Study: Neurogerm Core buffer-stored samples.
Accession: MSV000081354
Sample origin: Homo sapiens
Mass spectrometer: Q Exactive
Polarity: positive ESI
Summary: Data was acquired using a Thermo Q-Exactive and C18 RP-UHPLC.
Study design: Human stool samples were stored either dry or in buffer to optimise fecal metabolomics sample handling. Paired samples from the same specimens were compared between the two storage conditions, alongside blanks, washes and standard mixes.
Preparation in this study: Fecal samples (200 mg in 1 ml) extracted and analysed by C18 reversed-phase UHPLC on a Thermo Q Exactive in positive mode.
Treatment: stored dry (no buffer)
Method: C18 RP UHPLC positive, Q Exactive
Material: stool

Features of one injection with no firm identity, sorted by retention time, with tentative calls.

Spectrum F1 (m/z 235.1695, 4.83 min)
(57.0703, 211) C4H9+; (99.9868, 30); (119.0859, 30) C9H11+; (133.1010, 47) C10H13+; (140.0984, 27); (143.9886, 28); (152.9676, 29); (170.9564, 34); (175.1475, 39) C13H19+ loss of C2H4O2; (179.1064, 244) C11H15O2+ loss of C4H8; (184.8779, 28); (194.1160, 27); (235.1690, 999) C15H23O2+ precursor
Assignment: [M+H]+ of C15H22O2; best candidate, uncertain: 3,5-Ditert-butyl-4-hydroxybenzaldehyde, CC(C)(C)c1cc(C=O)cc(C(C)(C)C)c1O.
Structure candidates for C15H22O2 [M+H]+, most likely first: 3,5-Ditert-butyl-4-hydroxybenzaldehyde, CC(C)(C)c1cc(C=O)cc(C(C)(C)C)c1O 0.66 | 3,5-Di-tert-butylsalicylaldehyde, CC(C)(C)c1cc(C=O)c(O)c(C(C)(C)C)c1 0.19 | 3,5-Di-tert-butylbenzoic acid, CC(C)(C)c1cc(C(=O)O)cc(C(C)(C)C)c1 0.03 | not listed 0.12

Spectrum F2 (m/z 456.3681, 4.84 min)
(81.0700, 56) C6H9+; (83.0856, 51) C6H11+; (95.0856, 79) C7H11+; (105.0701, 36); (107.0856, 51) C8H11+; (109.1013, 53) C8H13+; (111.0805, 76) C7H11O+; (113.0960, 43) C7H13O+; (121.1012, 49) C9H13+; (129.0910, 265) C7H13O2+; (133.1012, 43) C10H13+; (135.1166, 60) C10H15+; (145.1012, 84) C11H13+; (147.1169, 60) C11H15+; (149.1325, 46) C11H17+; (159.1170, 92) C12H15+; (161.1325, 65) C12H17+; (173.1323, 41) C13H17+; (175.1481, 37); (187.1478, 36); (199.1482, 39); (201.1634, 50) C15H21+; (213.1638, 69) C16H21+; (215.1798, 62) C16H23+; (227.1797, 73) C17H23+; (239.1797, 64) C18H23+; (241.1950, 62) C18H25+; (253.1949, 119); (255.2107, 51); (323.2732, 97) C24H35+; (349.2893, 163); (367.2997, 174) C26H39O+ loss of H11NO4; (385.3103, 999) C26H41O2+ loss of H9NO3; (386.3136, 169); (403.3207, 310) C26H43O3+ loss of 2 H2O + NH3; (404.3246, 45)
Assignment: Tentatively CC(O)C(O)CCC(C)C1CCC2C3C(O)CC4CC(O)CCC4(C)C3CC(O)C12C or a related isomer (C26H46O5, [M+NH4]+). Class: Steroids and steroid derivatives.
Structure candidates for C26H46O5 [M+NH4]+, most likely first: CC(O)C(O)CCC(C)C1CCC2C3C(O)CC4CC(O)CCC4(C)C3CC(O)C12C 0.22 | CC(CCC(O)CCO)C1CCC2C3C(O)CC4CC(O)CCC4(C)C3CC(O)C12C 0.13 | not listed 0.65

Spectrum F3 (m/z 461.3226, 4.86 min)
(60.0561, 164); (60.9752, 10); (81.0700, 12) C6H9+; (86.0967, 13); (106.0501, 13); (133.0858, 15); (148.0733, 17); (207.2396, 14); (220.0406, 74); (309.2559, 15); (345.1285, 13); (444.3115, 15); (461.3240, 999) C26H46NaO5+ precursor
Assignment: Tentatively CC(O)C(O)CCC(C)C1CCC2C3C(O)CC4CC(O)CCC4(C)C3CC(O)C12C or a related isomer (C26H46O5, [M+Na]+). Class: Steroids and steroid derivatives. Another ion of the same compound would help confirm this.

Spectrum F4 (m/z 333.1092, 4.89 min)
(60.0563, 29); (67.0549, 21) C5H7+; (71.0861, 31) C5H11+; (81.0701, 100) C6H9+; (95.0860, 39) C7H11+; (107.0855, 32) C8H11+; (121.1013, 31) C9H13+; (123.1179, 25); (144.8385, 27); (149.0600, 200) C9H9O2+; (252.2018, 29); (275.2074, 38); (279.2316, 43); (333.1096, 999) C19H18NaO4+ precursor
Assignment: [M+Na]+ of C19H18O4; best candidate, uncertain: S,R-Warfarin alcohol, CC(O)CC(c1ccccc1)c1c(O)c2ccccc2oc1=O. Class: Coumarins and derivatives. Another ion of the same compound would help confirm this.

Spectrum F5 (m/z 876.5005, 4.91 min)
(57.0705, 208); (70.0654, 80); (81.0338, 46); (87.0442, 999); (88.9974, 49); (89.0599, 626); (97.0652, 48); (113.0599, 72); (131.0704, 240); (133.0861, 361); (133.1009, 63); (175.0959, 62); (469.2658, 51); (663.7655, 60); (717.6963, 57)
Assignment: Low-mass fragments fit 133.1009 C10H13+, 133.0861 C6H13O3+, 131.0704 C6H11O3+, 113.0599 C6H9O2+, 89.0599 C4H9O2+, 87.0442 C4H7O2+, 70.0654 C4H8N+, 57.0705 C4H9+. Commonly read as 133.0861 (polyethylene glycol unit), 89.0599 (polyethylene glycol unit), though other structures fit. No formula scored well. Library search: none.

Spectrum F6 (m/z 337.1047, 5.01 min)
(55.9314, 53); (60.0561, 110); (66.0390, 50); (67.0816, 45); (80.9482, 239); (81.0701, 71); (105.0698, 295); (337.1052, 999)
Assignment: Low-mass fragments fit 105.0698 C8H9+, 81.0701 C6H9+. No formula scored well. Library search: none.

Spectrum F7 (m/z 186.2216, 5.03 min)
(55.9349, 35); (57.0704, 741) C4H9+; (58.0738, 18); (60.0449, 545); (65.0128, 12); (69.0703, 28); (71.0859, 519) C5H11+; (73.9451, 16); (77.9257, 16); (83.0855, 53) C6H11+; (84.9597, 130); (85.0284, 20); (85.1013, 278) C6H13+; (85.9632, 18); (86.9639, 14); (88.0214, 143); (90.9478, 14); (95.0856, 17); (95.9055, 13); (102.9701, 15); (105.9350, 26); (119.9755, 25); (123.0802, 31); (123.9453, 27); (126.0918, 19); (128.9506, 58); (135.9453, 17); (146.9613, 16); (163.9401, 25); (181.9509, 59); (186.2217, 999) C12H28N+ precursor
Assignment: Tentative composition C12H28N+. This spectrum alone may not be enough to confirm it.

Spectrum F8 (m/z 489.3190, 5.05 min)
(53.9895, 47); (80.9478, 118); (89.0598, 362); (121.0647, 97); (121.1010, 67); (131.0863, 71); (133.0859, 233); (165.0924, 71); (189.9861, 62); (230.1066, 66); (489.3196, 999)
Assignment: Low-mass fragments fit 133.0859 C6H13O3+, 121.1010 C9H13+, 121.0647 C8H9O+, 89.0598 C4H9O2+. Commonly read as 133.0859 (polyethylene glycol unit), 89.0598 (polyethylene glycol unit), though other structures fit. No formula scored well. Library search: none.
